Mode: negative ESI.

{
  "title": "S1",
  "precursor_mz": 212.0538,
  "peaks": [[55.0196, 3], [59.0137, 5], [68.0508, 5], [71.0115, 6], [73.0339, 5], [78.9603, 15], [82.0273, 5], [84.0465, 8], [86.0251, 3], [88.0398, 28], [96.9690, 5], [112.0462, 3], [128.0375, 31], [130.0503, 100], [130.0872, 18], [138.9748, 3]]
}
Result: Low-mass fragments fit 88.0398 C3H6NO2-, 84.0465 C4H6NO-. No confident formula. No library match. Retention 331 s.

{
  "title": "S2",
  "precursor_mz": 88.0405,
  "peaks": [[45.0000, 33], [71.0149, 33, "C3H3O2- (NH3 lost)"], [88.0397, 100, "C3H6NO2- precursor"]]
}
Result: Likely formula C3H7NO2 ([M-H]-, ion C3H6NO2-). Estimated probability 0.77. Retention 332 s.
Possible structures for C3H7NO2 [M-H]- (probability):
- Alanine, CC(N)C(=O)O, p=0.12
- Lactamide, CC(O)C(N)=O, p=0.07
- 2-amino-3-methyloxiran-2-ol, CC1OC1(N)O, p=0.06
- something else, p=0.75

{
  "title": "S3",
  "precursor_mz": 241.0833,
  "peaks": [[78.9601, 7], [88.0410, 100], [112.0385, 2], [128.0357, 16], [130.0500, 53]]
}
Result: Ranked ion formulas (unconfirmed): C10H13N2O5- (score 0.86, explains 86%). Top candidate: [M-H]- of C10H14N2O5. Assuming C10H13N2O5-: fragment formulas: 130.0500 C5H8NO3-, 128.0357 C5H6NO3-, 88.0410 C3H6NO2-. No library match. Retention 333 s.

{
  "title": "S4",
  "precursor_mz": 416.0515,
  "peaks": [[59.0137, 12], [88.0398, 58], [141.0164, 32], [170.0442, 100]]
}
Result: Low-mass fragments fit 88.0398 C3H6NO2-, 59.0137 C2H3O2-. No confident formula. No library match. Retention 331 s.

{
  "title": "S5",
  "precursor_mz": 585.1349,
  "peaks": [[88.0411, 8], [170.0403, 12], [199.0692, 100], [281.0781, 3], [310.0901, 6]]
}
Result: Low-mass fragments fit 88.0411 C3H6NO2-. No confident formula. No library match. Retention 333 s.

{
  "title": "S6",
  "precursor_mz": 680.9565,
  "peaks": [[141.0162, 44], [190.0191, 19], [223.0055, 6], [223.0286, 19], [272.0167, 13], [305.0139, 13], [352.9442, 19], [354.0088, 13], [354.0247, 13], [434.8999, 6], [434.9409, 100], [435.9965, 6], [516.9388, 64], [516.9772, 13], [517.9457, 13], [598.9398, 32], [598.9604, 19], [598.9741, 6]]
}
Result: Reads as inorganic or metal-containing ion. This scan alone may not settle the call. Estimated probability 0.78. Retention 330 s.

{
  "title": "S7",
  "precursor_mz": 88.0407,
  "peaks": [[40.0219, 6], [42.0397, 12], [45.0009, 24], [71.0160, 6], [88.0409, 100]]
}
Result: The ion is C3H6NO2-. This scan alone may not settle the call. Retention 336 s.

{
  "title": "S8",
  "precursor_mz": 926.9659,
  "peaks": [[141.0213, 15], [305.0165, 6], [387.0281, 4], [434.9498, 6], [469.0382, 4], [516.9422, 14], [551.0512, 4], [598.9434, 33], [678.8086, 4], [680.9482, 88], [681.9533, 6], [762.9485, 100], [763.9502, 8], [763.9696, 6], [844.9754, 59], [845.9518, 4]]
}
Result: Reads as salt cluster ion (C20H33O24PNa7K2-). This scan alone may not settle the call. Estimated probability 0.89. Retention 327 s.

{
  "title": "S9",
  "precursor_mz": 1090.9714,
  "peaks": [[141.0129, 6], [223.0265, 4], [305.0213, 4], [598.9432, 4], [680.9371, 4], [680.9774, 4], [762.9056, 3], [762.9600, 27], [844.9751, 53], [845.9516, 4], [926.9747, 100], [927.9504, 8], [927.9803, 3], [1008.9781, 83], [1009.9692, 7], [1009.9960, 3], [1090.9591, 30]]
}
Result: Reads as salt cluster ion (C24H39O28PNa9K2-). This scan alone may not settle the call. Estimated probability 0.88. Retention 329 s.

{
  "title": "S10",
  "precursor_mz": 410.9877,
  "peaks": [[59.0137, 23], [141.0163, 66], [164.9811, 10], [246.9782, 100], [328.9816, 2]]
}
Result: Reads as inorganic or metal-containing ion. This scan alone may not settle the call. Estimated probability 0.78. Retention 327 s.

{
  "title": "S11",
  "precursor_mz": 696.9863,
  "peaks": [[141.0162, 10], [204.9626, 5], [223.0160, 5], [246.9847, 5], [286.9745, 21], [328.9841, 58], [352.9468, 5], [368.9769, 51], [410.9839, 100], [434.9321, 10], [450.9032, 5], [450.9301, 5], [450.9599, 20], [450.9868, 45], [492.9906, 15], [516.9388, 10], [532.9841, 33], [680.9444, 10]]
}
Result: Reads as inorganic or metal-containing ion. Estimated probability 0.80. Retention 329 s.

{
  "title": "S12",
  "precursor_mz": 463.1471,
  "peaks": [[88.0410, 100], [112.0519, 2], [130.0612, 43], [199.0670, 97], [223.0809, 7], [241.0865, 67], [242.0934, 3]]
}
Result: Low-mass fragments fit 88.0410 C3H6NO2-. Ranked ion formulas (unconfirmed): C20H23N4O9- (score 0.22, explains 97%). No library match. Retention 334 s.

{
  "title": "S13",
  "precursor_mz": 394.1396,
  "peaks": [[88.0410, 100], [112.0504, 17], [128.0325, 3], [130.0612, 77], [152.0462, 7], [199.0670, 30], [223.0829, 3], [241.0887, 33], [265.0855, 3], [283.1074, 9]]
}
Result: Low-mass fragments fit 88.0410 C3H6NO2-. Ranked ion formulas (unconfirmed): C19H19F3N3O3- (score 0.19, explains 98%). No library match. Retention 335 s.

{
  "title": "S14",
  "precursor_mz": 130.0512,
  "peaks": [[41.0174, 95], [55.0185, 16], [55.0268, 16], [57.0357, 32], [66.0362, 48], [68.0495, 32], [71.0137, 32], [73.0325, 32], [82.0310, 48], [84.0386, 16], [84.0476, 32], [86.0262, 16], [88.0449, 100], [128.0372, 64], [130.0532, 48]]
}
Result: The ion is C5H8NO3-. Some main peaks are unassigned, so the spectrum may be mixed. Retention 333 s.

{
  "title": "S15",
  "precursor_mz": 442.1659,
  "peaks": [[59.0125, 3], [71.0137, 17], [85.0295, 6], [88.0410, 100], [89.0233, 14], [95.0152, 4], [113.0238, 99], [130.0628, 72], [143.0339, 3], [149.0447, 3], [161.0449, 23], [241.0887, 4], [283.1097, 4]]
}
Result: Low-mass fragments fit 89.0233 C3H5O3-, 88.0410 C3H6NO2-, 85.0295 C4H5O2-, 71.0137 C3H3O2-. Ranked ion formulas (unconfirmed): C27H24NO5- (score 0.50, explains 95%). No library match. Retention 335 s.

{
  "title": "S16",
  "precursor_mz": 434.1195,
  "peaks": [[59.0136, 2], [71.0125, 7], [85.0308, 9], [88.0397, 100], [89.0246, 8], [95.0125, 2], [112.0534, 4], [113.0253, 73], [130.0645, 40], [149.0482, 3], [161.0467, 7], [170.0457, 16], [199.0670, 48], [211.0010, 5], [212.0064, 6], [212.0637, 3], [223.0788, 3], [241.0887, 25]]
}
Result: Low-mass fragments fit 113.0253 C5H5O3-, 88.0397 C3H6NO2-, 71.0125 C3H3O2-. No confident formula. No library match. Retention 334 s.

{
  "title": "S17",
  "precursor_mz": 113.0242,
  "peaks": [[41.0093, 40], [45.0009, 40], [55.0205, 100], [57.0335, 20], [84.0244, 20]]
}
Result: Likely formula C5H6O3 ([M-H]-, ion C5H5O3-). Some main peaks are unassigned, so the spectrum may be mixed. Retention 334 s.

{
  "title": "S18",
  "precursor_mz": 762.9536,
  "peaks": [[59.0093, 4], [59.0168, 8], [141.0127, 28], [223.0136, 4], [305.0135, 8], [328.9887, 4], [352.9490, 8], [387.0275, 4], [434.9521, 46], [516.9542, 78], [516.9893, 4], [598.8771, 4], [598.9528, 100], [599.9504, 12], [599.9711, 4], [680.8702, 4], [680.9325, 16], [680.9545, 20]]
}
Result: Reads as salt cluster ion (C16H27O20PNa5K2-). Estimated probability 0.89. Retention 329 s.

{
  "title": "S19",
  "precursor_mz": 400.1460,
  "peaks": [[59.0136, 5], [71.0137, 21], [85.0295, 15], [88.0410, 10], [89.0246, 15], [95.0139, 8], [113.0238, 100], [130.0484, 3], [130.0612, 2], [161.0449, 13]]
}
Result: Low-mass fragments fit 95.0139 C5H3O2-, 88.0410 C3H6NO2-, 85.0295 C4H5O2-, 71.0137 C3H3O2-. No confident formula. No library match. Retention 334 s.

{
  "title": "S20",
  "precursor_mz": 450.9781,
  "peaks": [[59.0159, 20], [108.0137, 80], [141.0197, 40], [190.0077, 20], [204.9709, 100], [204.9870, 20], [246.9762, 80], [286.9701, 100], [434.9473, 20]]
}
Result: Reads as inorganic or metal-containing ion. This scan alone may not settle the call. Estimated probability 0.76. Retention 330 s.

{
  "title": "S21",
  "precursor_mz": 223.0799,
  "peaks": [[59.0136, 100, "C2H3O2-"]]
}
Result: The ion is C8H15O7-. This scan alone may not settle the call. Estimated probability 0.97. Retention 334 s.
Possible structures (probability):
- Rhamnose, CC1OC(O)C(O)C(O)C1O as [M+CH3COO]-, p=0.17
- Mannitol 1-acetate, CC(=O)OCC(O)C(O)C(O)C(O)CO as [M-H]-, p=0.04
- something else, p=0.79

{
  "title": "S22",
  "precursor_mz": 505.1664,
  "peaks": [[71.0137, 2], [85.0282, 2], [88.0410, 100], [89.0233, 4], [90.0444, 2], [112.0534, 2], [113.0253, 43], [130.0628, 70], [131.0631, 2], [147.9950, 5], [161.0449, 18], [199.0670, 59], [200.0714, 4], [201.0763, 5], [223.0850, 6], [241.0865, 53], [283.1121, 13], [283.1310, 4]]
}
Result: Low-mass fragments fit 113.0253 C5H5O3-, 88.0410 C3H6NO2-. No confident formula. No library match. Retention 335 s.

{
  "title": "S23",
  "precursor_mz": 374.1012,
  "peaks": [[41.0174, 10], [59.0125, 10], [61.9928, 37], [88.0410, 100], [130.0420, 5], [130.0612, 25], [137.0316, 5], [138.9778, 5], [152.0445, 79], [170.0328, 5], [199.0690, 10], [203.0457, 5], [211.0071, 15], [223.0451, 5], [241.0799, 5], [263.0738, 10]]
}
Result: Ranked ion formulas (unconfirmed): C15H18F2N3O4S- (score 0.54, explains 95%); C14H20N3O7S- (score 0.19, explains 91%). Top candidate: [M-H]- of C15H19F2N3O4S. Assuming C15H18F2N3O4S-: main product ions: 211.0071 C9H7O4S-, 152.0445 C6H6N3O2-, 130.0612 C4H8N3O2-, 88.0410 C3H6NO2-. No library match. Retention 335 s.

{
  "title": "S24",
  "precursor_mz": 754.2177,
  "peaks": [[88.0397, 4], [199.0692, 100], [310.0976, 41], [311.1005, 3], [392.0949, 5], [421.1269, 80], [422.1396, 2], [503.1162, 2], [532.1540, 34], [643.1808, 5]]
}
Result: Ranked ion formulas (unconfirmed): C33H40NO19- (score 0.56, explains 100%). Top candidate: [M-H]- of C33H41NO19. Assuming C33H40NO19-: assigned ions: 643.1808 C28H35O17-, 532.1540 C18H30NO17-, 421.1269 C24H21O7-. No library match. Retention 333 s.

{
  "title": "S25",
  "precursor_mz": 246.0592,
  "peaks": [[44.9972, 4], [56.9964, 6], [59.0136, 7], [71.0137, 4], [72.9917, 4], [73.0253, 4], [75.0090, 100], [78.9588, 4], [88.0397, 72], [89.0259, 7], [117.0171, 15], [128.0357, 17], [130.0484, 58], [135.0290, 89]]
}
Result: Neutral losses: C5H7NO3 to 117.0171. Low-mass fragments fit 88.0397 C3H6NO2-, 75.0090 C2H3O3-, 59.0136 C2H3O2-. Ranked ion formulas (unconfirmed): C10H13FNO3S- (score 0.10, explains 72%). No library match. Retention 333 s.

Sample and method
Organism or sample type: Homo sapiens
Mass spectrometer: ABI Sciex 6600 TripleTOF
This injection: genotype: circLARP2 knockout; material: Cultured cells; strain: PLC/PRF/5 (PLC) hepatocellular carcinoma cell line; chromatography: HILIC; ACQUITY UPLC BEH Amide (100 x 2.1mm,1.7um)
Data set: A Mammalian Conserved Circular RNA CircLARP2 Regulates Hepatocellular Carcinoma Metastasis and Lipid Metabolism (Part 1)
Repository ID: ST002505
